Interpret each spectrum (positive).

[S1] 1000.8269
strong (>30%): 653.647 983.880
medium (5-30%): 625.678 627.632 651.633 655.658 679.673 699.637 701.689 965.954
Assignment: Best ion formula, uncertain: C65H110NO6+. A better scan would help confirm this. Retention 70.4 min.

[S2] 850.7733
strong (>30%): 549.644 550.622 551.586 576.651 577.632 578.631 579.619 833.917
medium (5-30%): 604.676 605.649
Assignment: Best ion formula, uncertain: C53H102NO6+. What was isolated is the M+2 isotope of that ion. Retention 70.4 min.

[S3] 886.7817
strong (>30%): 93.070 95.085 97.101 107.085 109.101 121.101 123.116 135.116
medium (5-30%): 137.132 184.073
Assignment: Best ion formula, uncertain: C56H104NO6+. Retention 70.4 min.
Peaks: 93.070 C7H9+ | 95.085 C7H11+ | 97.101 C7H13+ | 107.085 C8H11+ | 109.101 C8H13+ | 121.101 C9H13+ | 123.116 C9H15+ | 135.116 C10H15+ | 137.132 C10H17+ | 184.073 C9H12O4+•

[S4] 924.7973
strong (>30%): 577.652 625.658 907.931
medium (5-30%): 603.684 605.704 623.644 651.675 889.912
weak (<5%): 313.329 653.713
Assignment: Best ion formula, uncertain: C59H106NO6+. A better scan would help confirm this. Retention 70.5 min.

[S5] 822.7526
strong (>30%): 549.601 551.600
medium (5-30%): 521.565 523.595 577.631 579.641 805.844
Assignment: Best ion formula, uncertain: C51H100NO6+. Retention 70.7 min.

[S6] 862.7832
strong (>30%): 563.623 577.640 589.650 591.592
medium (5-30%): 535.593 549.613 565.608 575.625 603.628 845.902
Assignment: Best ion formula, uncertain: C54H104NO6+. A better scan would help confirm this. Retention 70.7 min.

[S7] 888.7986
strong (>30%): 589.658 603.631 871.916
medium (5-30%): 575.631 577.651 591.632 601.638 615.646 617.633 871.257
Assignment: Best ion formula, uncertain: C56H106NO6+. Retention 70.8 min.

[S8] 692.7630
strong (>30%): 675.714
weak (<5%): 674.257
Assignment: Reads as inorganic or metal-containing ion. A better scan would help confirm this. Confidence 0.75. Retention 70.9 min.

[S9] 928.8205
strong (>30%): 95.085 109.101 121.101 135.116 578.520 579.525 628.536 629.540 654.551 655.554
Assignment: Best ion formula, uncertain: C59H108NO6+. What was isolated is the M+2 isotope of that ion. Confidence 0.51. Retention 70.9 min.

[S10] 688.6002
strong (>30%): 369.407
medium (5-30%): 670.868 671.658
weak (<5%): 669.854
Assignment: Likely the lipid CE 20:5 (C47H74O2, [M+NH4]+). A better scan would help confirm this. Confidence 0.81. Retention 71.0 min.
Peaks: 369.407 C25H53O+

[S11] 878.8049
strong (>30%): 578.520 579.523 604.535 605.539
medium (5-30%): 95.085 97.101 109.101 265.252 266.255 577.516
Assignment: Best ion formula, uncertain: C55H106NO6+. What was isolated is the M+2 isotope of that ion. Confidence 0.81. Retention 71.1 min.

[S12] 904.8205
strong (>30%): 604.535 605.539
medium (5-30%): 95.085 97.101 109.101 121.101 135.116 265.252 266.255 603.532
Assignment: Best ion formula, uncertain: C57H108NO6+. What was isolated is the M+2 isotope of that ion. Confidence 0.74. Retention 71.1 min.

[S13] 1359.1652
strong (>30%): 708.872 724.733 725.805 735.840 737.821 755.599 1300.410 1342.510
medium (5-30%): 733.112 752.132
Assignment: Best ion formula, uncertain: C94H152NO4+. Another ion of the same compound would help confirm this. Some main peaks are unassigned, so the spectrum may be mixed. Retention 71.2 min.

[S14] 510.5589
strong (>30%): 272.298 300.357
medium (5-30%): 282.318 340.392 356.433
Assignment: Ion formula C34H72NO+; adduct and structure open. A better scan would help confirm this. Some main peaks are unassigned, so the spectrum may be mixed. Retention 71.3 min.

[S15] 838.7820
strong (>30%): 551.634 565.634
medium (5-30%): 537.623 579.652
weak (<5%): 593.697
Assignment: Ion formula C52H104NO6+; adduct and structure open. A better scan would help confirm this. Retention 71.4 min.

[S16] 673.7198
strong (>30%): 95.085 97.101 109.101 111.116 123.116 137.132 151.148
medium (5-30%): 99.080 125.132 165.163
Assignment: Ranked ion formulas (unconfirmed): C47H93O+ 0.44. By mass alone: 165.163 C12H21+, 151.148 C11H19+, 137.132 C10H17+, 125.132 C9H17+, 123.116 C9H15+, 111.116 C8H15+, 109.101 C8H13+, 97.101 C7H13+, 95.085 C7H11+. Retention 71.4 min.

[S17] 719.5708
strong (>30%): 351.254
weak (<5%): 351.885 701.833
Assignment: Best ion formula, uncertain: C49H76NaO2+. Another ion of the same compound would help confirm this. Some main peaks are unassigned, so the spectrum may be mixed. Retention 71.4 min.

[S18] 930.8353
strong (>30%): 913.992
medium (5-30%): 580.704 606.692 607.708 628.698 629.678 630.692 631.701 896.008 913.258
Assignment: Best ion formula, uncertain: C59H110NO6+. What was isolated is the M+2 isotope of that ion. Retention 71.5 min.

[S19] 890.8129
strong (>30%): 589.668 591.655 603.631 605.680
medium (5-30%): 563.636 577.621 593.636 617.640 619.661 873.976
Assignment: Best ion formula, uncertain: C56H108NO6+. A better scan would help confirm this. Retention 71.6 min.

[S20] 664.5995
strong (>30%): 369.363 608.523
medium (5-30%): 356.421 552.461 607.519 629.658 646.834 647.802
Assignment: Reads as inorganic or metal-containing ion. A better scan would help confirm this. Confidence 0.68. Retention 71.6 min.

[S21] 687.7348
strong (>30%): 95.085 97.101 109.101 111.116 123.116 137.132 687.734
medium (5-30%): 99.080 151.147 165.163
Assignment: Ranked ion formulas (unconfirmed): C48H95O+ 0.39. By mass alone: 165.163 C12H21+, 151.147 C11H19+, 137.132 C10H17+, 123.116 C9H15+, 111.116 C8H15+, 109.101 C8H13+, 97.101 C7H13+, 95.085 C7H11+. Retention 71.6 min.

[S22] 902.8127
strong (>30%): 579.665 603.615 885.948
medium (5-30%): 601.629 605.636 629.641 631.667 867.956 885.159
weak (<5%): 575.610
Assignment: Best ion formula, uncertain: C57H108NO6+. Retention 71.6 min.

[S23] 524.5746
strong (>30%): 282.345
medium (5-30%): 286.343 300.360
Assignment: Ion formula C35H74NO+; adduct and structure open. A better scan would help confirm this. Retention 71.7 min.

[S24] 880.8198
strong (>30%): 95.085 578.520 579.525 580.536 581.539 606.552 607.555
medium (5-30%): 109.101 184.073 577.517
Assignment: Best ion formula, uncertain: C55H108NO6+. What was isolated is the M+2 isotope of that ion. Confidence 0.60. Retention 71.7 min.

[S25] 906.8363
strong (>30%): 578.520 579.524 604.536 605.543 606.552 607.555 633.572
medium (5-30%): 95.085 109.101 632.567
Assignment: By mass alone: 109.101 C8H13+, 95.085 C7H11+. Retention 71.7 min.

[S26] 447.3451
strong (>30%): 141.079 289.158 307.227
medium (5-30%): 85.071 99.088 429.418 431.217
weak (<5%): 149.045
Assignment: Best ion formula, uncertain: C28H47O4+. A better scan would help confirm this. Some main peaks are unassigned, so the spectrum may be mixed. Retention 71.7 min.

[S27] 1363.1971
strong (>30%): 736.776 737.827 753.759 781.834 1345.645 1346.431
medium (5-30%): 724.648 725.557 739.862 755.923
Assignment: Best ion formula, uncertain: C94H156NO4+. Another ion of the same compound would help confirm this. Some main peaks are unassigned, so the spectrum may be mixed. Retention 71.8 min.

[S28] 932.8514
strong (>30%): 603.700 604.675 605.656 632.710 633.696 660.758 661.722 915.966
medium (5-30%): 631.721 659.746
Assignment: Best ion formula, uncertain: C59H112NO6+. What was isolated is the M+2 isotope of that ion. Retention 71.8 min.

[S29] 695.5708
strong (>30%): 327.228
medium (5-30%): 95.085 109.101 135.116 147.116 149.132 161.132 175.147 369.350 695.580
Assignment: Likely the lipid CE 20:4 (C47H76O2, [M+Na]+). Confidence 0.76. Retention 71.8 min.
Peaks: 95.085 C7H11+ | 109.101 C8H13+ | 135.116 C10H15+ | 147.116 C11H15+ | 149.132 C11H17+ | 161.132 C12H17+ | 175.147 C13H19+ | 327.228 C20H32NaO2+

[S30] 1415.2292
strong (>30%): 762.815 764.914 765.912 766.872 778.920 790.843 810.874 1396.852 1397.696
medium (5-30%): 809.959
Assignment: Best ion formula, uncertain: C98H160NO4+. Another ion of the same compound would help confirm this. Some main peaks are unassigned, so the spectrum may be mixed. Retention 71.9 min.

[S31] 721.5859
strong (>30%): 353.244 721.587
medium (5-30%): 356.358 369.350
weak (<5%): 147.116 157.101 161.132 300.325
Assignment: A weak lead: CE 22:5, C49H78O2, [M+Na]+. Confidence 0.65. Retention 71.9 min.
Peaks: 147.116 C11H15+ | 157.101 C12H13+ | 161.132 C12H17+ | 353.244 C22H34NaO2+ | 721.587 precursor

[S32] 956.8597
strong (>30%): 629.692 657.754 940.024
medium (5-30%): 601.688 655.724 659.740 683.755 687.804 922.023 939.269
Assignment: Best ion formula, uncertain: C61H114NO6+. Retention 72.0 min.

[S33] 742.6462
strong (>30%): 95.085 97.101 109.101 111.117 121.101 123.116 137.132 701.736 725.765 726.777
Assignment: Best ion formula, uncertain: C51H84NO2+. Confidence 0.63. Retention 72.0 min.
Peaks: 95.085 C7H11+ | 97.101 C7H13+ | 109.101 C8H13+ | 111.117 C8H15+ | 121.101 C9H13+ | 123.116 C9H15+ | 137.132 C10H17+

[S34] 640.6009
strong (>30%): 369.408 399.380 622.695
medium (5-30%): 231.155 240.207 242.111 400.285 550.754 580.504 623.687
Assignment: Best ion formula, uncertain: C43H78NO2+. A better scan would help confirm this. Retention 72.1 min.

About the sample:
Species: Homo sapiens
Mass spectrometer: LTQ Orbitrap Velos
Study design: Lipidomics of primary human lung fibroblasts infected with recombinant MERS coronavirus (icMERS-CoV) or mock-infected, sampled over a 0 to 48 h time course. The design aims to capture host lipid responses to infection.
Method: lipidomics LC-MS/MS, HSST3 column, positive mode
Time: 0 h
Material: primary lung fibroblasts
Treatment: mock infection (control)
Data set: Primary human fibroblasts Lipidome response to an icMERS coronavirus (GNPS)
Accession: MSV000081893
